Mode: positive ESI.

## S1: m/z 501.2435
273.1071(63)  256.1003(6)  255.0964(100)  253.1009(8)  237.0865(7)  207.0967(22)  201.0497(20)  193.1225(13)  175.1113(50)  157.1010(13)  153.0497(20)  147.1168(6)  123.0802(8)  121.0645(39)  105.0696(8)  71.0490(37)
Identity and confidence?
Formula candidates: C23H37N2O10+ 0.68. If C23H37N2O10+: fragment formulas: 273.1071 C11H17N2O6+, 255.0964 C11H15N2O5+, 253.1009 C20H13+, 237.0865 C11H13N2O4+, 207.0967 C7H15N2O5+, 201.0497 C7H9N2O5+, 193.1225 C12H17O2+, 175.1113 C12H15O+, 157.1010 C12H13+, 153.0497 C3H9N2O5+, 147.1168 C11H15+, 123.0802 C8H11O+, 121.0645 C8H9O+, 105.0696 C8H9+, 71.0490 C4H7O+. Elutes at 0.9 min.

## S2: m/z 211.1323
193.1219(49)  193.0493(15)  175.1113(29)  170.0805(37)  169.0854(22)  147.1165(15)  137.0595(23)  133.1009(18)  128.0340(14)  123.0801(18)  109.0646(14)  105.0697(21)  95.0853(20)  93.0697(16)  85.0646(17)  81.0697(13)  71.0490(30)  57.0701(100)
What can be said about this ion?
Likely formula C12H18O3 ([M+H]+, ion C12H19O3+). Elutes at 1.3 min.
Structure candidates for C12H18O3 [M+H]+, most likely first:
- Jasmonic acid, CCC=CCC1C(=O)CCC1CC(=O)O 0.20
- not listed 0.80
Fragment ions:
- 57.0701: C4H9+ (C8H10O3 lost)
- 71.0490: C4H7O+ (C8H12O2 lost)
- 81.0697: C6H9+ (C6H10O3 lost)
- 85.0646: C5H9O+ (C7H10O2 lost)
- 93.0697: C7H9+ (C5H10O3 lost)
- 95.0853: C7H11+ (C5H8O3 lost)
- 105.0697: C8H9+ (C4H10O3 lost)
- 109.0646: C7H9O+ (C5H10O2 lost)
- 123.0801: C8H11O+ (C4H8O2 lost)
- 133.1009: C10H13+ (C2H6O3 lost)
- 137.0595: C8H9O2+ (C4H10O lost)
- 147.1165: C11H15+ (CH2O2 + H2O lost)
- 169.0854: C9H13O3+ (C3H6 lost)
- 175.1113: C12H15O+ (2 H2O lost)
- 193.1219: C12H17O2+ (H2O lost)

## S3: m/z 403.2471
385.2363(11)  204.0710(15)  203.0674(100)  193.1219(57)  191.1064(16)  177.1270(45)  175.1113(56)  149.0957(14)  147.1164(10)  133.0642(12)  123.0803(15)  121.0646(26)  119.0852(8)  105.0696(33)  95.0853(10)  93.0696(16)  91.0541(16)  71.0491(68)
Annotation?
Ion formula probably C24H35O5+. Elutes at 1.0 min.
Fragment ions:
- 71.0491: C4H7O+
- 91.0541: C7H7+
- 93.0696: C7H9+
- 95.0853: C7H11+
- 105.0696: C8H9+
- 119.0852: C9H11+
- 121.0646: C8H9O+
- 123.0803: C8H11O+
- 133.0642: C9H9O+
- 147.1164: C11H15+
- 149.0957: C10H13O+
- 175.1113: C12H15O+
- 177.1270: C12H17O+
- 191.1064: C12H15O2+
- 193.1219: C12H17O2+
- 385.2363: C24H33O4+ (H2O lost)

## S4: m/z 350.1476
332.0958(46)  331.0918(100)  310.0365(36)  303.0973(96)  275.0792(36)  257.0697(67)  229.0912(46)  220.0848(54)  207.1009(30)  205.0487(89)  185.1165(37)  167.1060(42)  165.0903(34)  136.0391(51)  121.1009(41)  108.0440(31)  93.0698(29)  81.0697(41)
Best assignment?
Low-mass fragments fit 108.0440 C6H6NO+, 93.0698 C7H9+, 81.0697 C6H9+. Elutes at 1.5 min.

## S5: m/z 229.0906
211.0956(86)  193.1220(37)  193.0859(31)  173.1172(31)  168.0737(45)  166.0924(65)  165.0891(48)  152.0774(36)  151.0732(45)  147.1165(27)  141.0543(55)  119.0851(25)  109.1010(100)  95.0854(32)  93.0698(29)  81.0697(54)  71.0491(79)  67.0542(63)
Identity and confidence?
Low-mass fragments fit 147.1165 C11H15+, 141.0543 C7H9O3+, 119.0851 C9H11+, 109.1010 C8H13+, 95.0854 C7H11+, 93.0698 C7H9+, 81.0697 C6H9+, 71.0491 C4H7O+, 67.0542 C5H7+. Elutes at 1.4 min.

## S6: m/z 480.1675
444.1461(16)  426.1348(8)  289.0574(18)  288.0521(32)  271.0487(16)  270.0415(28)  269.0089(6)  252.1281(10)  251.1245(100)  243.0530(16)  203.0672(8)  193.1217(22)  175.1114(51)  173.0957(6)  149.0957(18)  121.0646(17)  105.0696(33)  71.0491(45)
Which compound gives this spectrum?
Neutral losses: 2 H2O to 444.1461. Low-mass fragments fit 149.0957 C10H13O+, 121.0646 C8H9O+, 105.0696 C8H9+, 71.0491 C4H7O+. Elutes at 1.0 min.

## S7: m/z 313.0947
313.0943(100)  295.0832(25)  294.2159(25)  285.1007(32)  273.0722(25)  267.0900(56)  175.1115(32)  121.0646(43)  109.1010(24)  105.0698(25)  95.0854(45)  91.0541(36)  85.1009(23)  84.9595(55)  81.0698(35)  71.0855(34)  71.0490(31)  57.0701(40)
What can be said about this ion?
Ion formula probably C14H18ClN2O4+. Elutes at 1.0 min.
Fragment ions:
- 57.0701: C4H9+
- 71.0490: C4H7O+
- 71.0855: C5H11+
- 81.0698: C6H9+
- 85.1009: C6H13+
- 91.0541: C7H7+
- 95.0854: C7H11+
- 105.0698: C8H9+
- 109.1010: C8H13+
- 121.0646: C8H9O+ (C6H9ClN2O3 lost)
- 175.1115: C12H15O+ (C2H3ClN2O3 lost)
- 295.0832: C14H16ClN2O3+ (H2O lost)
- 313.0943: C14H18ClN2O4+ (precursor)

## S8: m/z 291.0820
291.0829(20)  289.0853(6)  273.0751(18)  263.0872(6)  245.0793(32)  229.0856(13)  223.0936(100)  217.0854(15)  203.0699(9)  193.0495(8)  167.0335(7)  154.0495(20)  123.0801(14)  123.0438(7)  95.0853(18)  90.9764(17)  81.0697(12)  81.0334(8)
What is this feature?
Low-mass fragments fit 154.0495 C7H8NO3+, 123.0801 C8H11O+, 123.0438 C7H7O2+, 95.0853 C7H11+, 81.0697 C6H9+, 81.0334 C5H5O+. Elutes at 1.4 min.

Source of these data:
Organism or sample type: Alternaria
MS platform: Q Exactive
Study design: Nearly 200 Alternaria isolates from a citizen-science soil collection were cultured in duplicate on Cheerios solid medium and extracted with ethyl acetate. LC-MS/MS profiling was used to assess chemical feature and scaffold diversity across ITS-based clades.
Time: 3 weeks
Material: fungal culture extract
Extract: ethyl acetate
Method: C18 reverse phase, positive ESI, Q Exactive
Title: Chemical and Genetic Fungal Diversity
Repository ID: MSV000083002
